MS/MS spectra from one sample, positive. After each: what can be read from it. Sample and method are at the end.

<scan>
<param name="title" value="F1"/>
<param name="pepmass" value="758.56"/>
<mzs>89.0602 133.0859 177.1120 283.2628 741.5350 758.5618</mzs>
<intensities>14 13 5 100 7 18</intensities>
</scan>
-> Fragments with one fitting formula: 89.0602 C4H9O2+. No confident formula. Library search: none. tR 501 s.

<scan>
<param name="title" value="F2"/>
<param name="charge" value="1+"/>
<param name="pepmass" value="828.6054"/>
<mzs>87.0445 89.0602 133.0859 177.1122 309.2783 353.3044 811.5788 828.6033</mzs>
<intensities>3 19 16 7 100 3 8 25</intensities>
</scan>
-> Fragments with one fitting formula: 89.0602 C4H9O2+. Possible markers: 89.0602 (polyethylene glycol unit). No confident formula. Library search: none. tR 502 s.

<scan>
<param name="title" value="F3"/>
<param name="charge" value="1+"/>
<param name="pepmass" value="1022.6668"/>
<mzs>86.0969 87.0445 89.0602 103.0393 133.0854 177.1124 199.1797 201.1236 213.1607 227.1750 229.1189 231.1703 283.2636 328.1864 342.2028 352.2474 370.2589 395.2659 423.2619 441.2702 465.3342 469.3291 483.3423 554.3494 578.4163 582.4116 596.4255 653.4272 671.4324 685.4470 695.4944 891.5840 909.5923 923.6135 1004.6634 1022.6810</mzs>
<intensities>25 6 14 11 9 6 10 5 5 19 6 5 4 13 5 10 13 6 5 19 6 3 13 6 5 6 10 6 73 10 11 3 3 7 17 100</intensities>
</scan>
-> Fragments with one fitting formula: 103.0393 C4H7O3+, 89.0602 C4H9O2+, 87.0445 C4H7O2+, 86.0969 C5H12N+. Possible markers: 89.0602 (polyethylene glycol unit), 86.0969 (leucine or isoleucine immonium). No confident formula. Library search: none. tR 502 s.

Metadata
Organism or sample type: Homo sapiens
MS platform: Q Exactive
Study design: Fecal samples from participants of a citizen-science gut microbiome project (American Gut and UK gut) were analysed by mass spectrometry.
Method: Q Exactive
Material: feces
Data set: AMG SeedGrant
Repository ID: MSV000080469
